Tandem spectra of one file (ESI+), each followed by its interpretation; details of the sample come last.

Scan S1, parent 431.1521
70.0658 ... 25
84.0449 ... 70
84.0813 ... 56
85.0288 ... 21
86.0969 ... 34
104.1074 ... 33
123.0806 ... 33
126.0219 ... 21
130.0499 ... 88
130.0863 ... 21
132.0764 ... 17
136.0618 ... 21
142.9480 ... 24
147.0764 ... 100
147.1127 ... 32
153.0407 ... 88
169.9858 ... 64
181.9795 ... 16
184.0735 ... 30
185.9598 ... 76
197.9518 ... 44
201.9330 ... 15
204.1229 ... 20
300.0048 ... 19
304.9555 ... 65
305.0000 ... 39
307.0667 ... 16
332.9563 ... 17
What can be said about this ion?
Small ions: 147.1127 C6H15N2O2+, 147.0764 C5H11N2O3+, 130.0499 C5H8NO3+, 104.1074 C5H14NO+, 86.0969 C5H12N+, 85.0288 C4H5O2+, 84.0813 C5H10N+, 84.0449 C4H6NO+, 70.0658 C4H8N+. No confident formula. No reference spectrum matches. RT = 0.5 min

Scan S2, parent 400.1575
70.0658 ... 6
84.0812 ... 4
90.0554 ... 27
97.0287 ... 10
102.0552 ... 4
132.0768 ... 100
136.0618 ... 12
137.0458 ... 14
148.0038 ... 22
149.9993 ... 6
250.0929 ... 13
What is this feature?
Small ions: 97.0287 C5H5O2+, 90.0554 C3H8NO2+, 70.0658 C4H8N+. No confident formula. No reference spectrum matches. RT = 0.5 min

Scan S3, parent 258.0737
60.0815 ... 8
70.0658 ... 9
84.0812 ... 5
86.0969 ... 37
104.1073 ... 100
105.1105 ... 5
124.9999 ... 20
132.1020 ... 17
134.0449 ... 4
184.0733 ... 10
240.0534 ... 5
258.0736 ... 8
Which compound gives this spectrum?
Tentatively pantothenic acid, CC(C)(CO)C(O)C(=O)NCCC(=O)O (C9H17NO5, [M+K]+). Another ion of the same compound would help confirm this. RT = 0.5 min.
Fragment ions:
- 60.0815 = C3H10N+
- 70.0658 = C4H8N+
- 84.0812 = C5H10N+
- 86.0969 = C5H12N+
- 104.1073 = C5H14NO+
- 124.9999 = C4H6KO2+
- 132.1020 = C6H14NO2+
- 134.0449 = C4H8NO4+
- 184.0733 = C7H15KNO2+
- 258.0736 = C9H17KNO5+ (precursor)

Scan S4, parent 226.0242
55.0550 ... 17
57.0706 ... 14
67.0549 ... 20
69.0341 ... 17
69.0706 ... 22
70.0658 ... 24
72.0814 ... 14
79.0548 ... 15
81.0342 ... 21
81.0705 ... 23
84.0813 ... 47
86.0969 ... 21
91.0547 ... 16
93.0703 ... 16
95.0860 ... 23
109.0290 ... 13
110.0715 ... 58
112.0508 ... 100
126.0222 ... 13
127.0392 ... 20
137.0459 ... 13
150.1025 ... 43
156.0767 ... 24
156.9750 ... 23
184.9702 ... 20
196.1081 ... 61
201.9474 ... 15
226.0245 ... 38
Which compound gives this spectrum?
Small ions: 112.0508 C4H6N3O+. No confident formula. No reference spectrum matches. RT = 0.5 min

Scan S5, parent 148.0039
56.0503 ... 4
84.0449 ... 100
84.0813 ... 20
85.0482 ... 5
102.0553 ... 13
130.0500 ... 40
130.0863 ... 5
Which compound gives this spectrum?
Tentative composition C2H7NNaO3S+. The call may need more than this one scan. Much of the strong signal is not assigned to this ion. RT = 0.5 min

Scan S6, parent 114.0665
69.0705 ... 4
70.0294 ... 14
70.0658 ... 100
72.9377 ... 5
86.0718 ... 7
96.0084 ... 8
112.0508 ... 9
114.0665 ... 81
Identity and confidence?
Likely formula C4H7N3O ([M+H]+, ion C4H8N3O+). RT = 0.5 min

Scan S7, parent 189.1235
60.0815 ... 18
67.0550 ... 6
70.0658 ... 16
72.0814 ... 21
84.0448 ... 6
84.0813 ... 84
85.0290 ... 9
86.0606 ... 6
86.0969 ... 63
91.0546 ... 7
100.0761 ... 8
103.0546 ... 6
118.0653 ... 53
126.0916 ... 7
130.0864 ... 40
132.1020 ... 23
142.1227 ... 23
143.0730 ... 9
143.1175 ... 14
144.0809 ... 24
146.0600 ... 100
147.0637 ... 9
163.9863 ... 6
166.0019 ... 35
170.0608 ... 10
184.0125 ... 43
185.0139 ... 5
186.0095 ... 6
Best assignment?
Tentative composition C8H17N2O3+. RT = 0.5 min.
Fragment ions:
- 60.0815 = C3H10N+
- 67.0550 = C5H7+
- 70.0658 = C4H8N+
- 72.0814 = C4H10N+
- 84.0448 = C4H6NO+
- 84.0813 = C5H10N+
- 85.0290 = C4H5O2+
- 86.0606 = C4H8NO+
- 86.0969 = C5H12N+
- 91.0546 = C7H7+
- 100.0761 = C5H10NO+
- 118.0653 = C8H8N+
- 126.0916 = C7H12NO+
- 130.0864 = C6H12NO2+
- 132.1020 = C6H14NO2+
- 143.1175 = C7H15N2O+

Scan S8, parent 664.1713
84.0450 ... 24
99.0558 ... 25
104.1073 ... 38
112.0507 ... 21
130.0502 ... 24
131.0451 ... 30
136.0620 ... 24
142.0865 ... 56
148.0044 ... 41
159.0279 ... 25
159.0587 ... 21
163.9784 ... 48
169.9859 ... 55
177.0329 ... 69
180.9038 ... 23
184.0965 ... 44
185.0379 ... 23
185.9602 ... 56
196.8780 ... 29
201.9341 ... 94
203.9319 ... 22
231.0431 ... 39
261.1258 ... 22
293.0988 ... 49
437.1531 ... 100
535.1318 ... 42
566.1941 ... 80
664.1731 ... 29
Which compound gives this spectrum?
Losses from the precursor: C5H7NO3 to 535.1318. Small ions: 130.0502 C5H8NO3+, 112.0507 C4H6N3O+, 104.1073 C5H14NO+, 99.0558 C4H7N2O+, 84.0450 C4H6NO+. No confident formula. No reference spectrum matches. RT = 0.5 min

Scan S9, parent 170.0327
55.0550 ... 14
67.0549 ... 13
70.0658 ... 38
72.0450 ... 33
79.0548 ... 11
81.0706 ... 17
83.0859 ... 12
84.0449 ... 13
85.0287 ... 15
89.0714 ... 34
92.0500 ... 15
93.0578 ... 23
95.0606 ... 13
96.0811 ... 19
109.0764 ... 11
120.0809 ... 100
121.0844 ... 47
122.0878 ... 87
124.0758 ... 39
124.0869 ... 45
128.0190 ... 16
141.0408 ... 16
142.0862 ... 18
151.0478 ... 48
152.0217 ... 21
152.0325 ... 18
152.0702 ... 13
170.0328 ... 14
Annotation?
Tentative composition C4H9KN3O2+. Another ion of the same compound would help confirm this. Much of the strong signal is not assigned to this ion. RT = 0.5 min

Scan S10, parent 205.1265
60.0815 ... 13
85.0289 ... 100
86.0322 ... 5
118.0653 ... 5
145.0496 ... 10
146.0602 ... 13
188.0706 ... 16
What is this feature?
Ion formula C9H18NO4+; adduct and structure open. What was isolated is the M+1 isotope of that ion. RT = 0.6 min

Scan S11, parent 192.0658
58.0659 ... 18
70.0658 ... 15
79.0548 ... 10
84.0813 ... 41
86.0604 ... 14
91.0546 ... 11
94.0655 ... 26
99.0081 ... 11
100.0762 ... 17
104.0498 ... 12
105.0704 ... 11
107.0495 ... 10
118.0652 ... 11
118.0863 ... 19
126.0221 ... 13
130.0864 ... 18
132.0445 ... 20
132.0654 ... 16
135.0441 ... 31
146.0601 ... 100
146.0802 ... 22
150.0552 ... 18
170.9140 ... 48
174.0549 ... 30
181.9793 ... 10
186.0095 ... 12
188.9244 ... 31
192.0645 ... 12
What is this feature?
Tentative composition C10H10NO3+. RT = 0.6 min.
Structure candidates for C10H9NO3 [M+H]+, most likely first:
- 0.42 4-anilino-4-oxobut-2-enoic acid, O=C(O)C=CC(=O)Nc1ccccc1
- 0.58 other
Fragment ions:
- 79.0548 = C6H7+
- 91.0546 = C7H7+
- 94.0655 = C6H8N+
- 99.0081 = C4H3O3+
- 104.0498 = C7H6N+
- 105.0704 = C8H9+
- 107.0495 = C7H7O+
- 118.0652 = C8H8N+
- 132.0445 = C8H6NO+
- 135.0441 = C8H7O2+
- 146.0601 = C9H8NO+
- 150.0552 = C8H8NO2+
- 174.0549 = C10H8NO2+
- 192.0645 = C10H10NO3+ (precursor)

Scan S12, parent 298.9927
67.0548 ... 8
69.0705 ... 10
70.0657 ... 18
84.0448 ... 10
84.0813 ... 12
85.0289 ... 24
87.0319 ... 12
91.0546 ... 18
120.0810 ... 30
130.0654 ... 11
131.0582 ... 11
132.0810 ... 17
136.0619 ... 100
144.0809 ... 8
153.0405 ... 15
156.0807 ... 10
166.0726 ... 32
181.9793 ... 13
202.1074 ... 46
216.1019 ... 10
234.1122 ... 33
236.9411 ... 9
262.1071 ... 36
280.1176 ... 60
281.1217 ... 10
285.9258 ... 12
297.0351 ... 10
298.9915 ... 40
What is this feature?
Small ions: 91.0546 C7H7+, 85.0289 C4H5O2+, 84.0813 C5H10N+, 84.0448 C4H6NO+, 70.0657 C4H8N+, 69.0705 C5H9+, 67.0548 C5H7+. No confident formula. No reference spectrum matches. RT = 0.6 min

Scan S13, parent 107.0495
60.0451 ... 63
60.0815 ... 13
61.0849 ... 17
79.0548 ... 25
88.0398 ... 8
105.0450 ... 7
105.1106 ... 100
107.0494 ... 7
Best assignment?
Tentative composition C7H7O+. Possibly formed in the source. Much of the strong signal is not assigned to this ion. RT = 0.6 min

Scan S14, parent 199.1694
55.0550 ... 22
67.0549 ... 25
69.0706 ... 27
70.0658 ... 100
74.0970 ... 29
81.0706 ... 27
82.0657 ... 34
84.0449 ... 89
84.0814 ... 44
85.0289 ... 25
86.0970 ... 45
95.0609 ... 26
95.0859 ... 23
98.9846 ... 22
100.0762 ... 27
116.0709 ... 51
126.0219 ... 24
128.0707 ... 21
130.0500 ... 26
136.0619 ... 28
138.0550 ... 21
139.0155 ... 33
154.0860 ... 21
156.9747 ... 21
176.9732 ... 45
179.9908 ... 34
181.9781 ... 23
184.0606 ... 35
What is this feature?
Small ions: 95.0859 C7H11+, 85.0289 C4H5O2+, 81.0706 C6H9+, 69.0706 C5H9+, 67.0549 C5H7+, 55.0550 C4H7+. No confident formula. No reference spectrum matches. RT = 0.6 min

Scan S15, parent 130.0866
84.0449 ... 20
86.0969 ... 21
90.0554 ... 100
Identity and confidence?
Likely formula C6H11NO2 ([M+H]+, ion C6H12NO2+). RT = 0.6 min.
Structure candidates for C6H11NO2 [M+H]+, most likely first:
- 0.17 2-(prop-1-en-2-ylamino)propanoic acid, C=C(C)NC(C)C(=O)O
- 0.83 other
Fragment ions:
- 84.0449 = C4H6NO+
- 86.0969 = C5H12N+
- 90.0554 = C3H8NO2+

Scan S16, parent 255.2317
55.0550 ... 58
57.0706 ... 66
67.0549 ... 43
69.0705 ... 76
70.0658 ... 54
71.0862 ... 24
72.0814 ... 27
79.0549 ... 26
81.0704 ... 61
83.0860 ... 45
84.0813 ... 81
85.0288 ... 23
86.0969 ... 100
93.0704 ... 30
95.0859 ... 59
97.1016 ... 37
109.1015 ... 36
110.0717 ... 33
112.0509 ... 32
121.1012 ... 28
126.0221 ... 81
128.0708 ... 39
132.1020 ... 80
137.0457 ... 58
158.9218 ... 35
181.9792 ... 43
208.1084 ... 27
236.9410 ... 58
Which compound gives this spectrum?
Small ions: 109.1015 C8H13+, 97.1016 C7H13+, 95.0859 C7H11+, 85.0288 C4H5O2+, 83.0860 C6H11+, 81.0704 C6H9+, 71.0862 C5H11+, 69.0705 C5H9+, 67.0549 C5H7+, 57.0706 C4H9+, 55.0550 C4H7+. No confident formula. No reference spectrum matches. RT = 0.6 min

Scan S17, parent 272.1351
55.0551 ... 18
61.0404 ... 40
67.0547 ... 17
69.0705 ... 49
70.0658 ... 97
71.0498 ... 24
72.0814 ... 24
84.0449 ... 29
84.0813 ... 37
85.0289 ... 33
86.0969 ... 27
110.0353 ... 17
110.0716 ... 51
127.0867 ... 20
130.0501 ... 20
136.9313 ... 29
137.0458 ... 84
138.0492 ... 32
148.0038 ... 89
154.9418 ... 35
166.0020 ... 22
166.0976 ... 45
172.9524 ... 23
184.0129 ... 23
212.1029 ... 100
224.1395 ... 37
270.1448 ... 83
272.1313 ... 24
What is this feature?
Small ions: 166.0976 C8H12N3O+, 110.0716 C5H8N3+, 110.0353 C4H4N3O+, 72.0814 C4H10N+, 71.0498 C4H7O+, 70.0658 C4H8N+, 69.0705 C5H9+, 67.0547 C5H7+, 55.0551 C4H7+. No confident formula. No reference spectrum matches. RT = 0.6 min

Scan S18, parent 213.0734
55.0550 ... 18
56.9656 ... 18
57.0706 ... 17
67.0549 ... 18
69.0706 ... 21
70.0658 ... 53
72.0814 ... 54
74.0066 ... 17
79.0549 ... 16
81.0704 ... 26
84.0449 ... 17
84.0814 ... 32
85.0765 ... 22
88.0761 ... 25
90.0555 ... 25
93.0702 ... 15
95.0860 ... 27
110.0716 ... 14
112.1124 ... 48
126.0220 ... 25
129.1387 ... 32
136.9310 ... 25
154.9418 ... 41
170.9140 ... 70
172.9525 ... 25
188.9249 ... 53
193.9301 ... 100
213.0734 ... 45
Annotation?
Small ions: 110.0716 C5H8N3+, 90.0555 C3H8NO2+, 84.0449 C4H6NO+, 81.0704 C6H9+, 70.0658 C4H8N+, 69.0706 C5H9+, 67.0549 C5H7+, 57.0706 C4H9+, 55.0550 C4H7+. No confident formula. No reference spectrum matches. RT = 0.6 min

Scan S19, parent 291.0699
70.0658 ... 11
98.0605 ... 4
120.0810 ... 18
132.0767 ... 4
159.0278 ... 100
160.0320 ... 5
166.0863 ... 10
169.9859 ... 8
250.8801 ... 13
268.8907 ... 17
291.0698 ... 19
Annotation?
[M+Na]+ of C10H12N4O5, probably Inosine, O=c1nc[nH]c2c1ncn2C1OC(CO)C(O)C1O. Class: Purine nucleosides. RT = 0.6 min.
Structure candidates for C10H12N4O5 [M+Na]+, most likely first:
- 0.80 Inosine, O=c1nc[nH]c2c1ncn2C1OC(CO)C(O)C1O
- 0.20 other
Fragment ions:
- 70.0658 = C4H8N+
- 98.0605 = C5H8NO+
- 120.0810 = C8H10N+
- 132.0767 = C4H10N3O2+
- 159.0278 = C5H4N4NaO+
- 166.0863 = C9H12NO2+
- 291.0698 = C10H12N4NaO5+ (precursor)

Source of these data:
Organism: Mus musculus
Acquired on: Q Exactive
Extract: methanol-water (1:1)
Material: heart slices
Latitude and longitude as deposited: 35.19 N, 97.44 W
Method: C8 column, positive mode, Q Exactive
Title: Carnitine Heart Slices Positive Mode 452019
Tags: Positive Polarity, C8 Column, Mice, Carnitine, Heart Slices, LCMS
